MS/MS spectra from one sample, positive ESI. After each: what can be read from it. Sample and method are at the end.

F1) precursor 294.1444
strong (>30%): 120.0810 166.0855 [C9H12NO2+]
medium (5-30%): 121.0825 136.0758 [C8H10NO+] 167.0897 177.1025 [C10H13N2O+] 223.1088
weak (<5%): 86.0981 91.0554 103.0546 104.0576 110.0703 129.0661 131.0485 149.0568 178.1032 224.1077
Interpretation: Likely Ala-Gly-Phe, CC(N)C(=O)NCC(=O)NC(Cc1ccccc1)C(=O)O or a close isomer (C14H19N3O4, [M+H]+). Class: Polypeptides. Retention 1.4 min.
Possible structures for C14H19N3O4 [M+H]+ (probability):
  Ala-Gly-Phe, CC(N)C(=O)NCC(=O)NC(Cc1ccccc1)C(=O)O, p=73%
  not listed, p=27%

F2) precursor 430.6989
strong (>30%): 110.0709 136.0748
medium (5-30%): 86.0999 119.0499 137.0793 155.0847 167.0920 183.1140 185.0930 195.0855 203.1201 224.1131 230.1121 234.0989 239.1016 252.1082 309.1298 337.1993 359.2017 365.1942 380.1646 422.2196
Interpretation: Fragments with one fitting formula: 155.0847 C12H11+, 110.0709 C5H8N3+. Often a marker: 110.0709 (histidine immonium); isomers are possible. Formula: undetermined. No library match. Retention 1.4 min.

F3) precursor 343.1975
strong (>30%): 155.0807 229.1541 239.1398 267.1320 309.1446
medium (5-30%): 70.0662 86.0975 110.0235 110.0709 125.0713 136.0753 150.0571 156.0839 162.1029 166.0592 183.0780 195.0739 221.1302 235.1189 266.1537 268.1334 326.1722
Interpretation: Ion C15H27N4O5+, likely [M+H]+ of C15H26N4O5; structure open. Retention 1.5 min.

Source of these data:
Organism: Mus musculus
MS platform: impact
Preparation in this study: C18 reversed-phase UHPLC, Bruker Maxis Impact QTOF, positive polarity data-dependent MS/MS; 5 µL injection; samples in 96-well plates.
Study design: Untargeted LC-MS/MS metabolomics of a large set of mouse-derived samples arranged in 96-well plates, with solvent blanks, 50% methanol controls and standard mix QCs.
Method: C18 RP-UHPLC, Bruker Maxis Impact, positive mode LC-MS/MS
Keywords: GNPS, Metabolomics, mus musculus
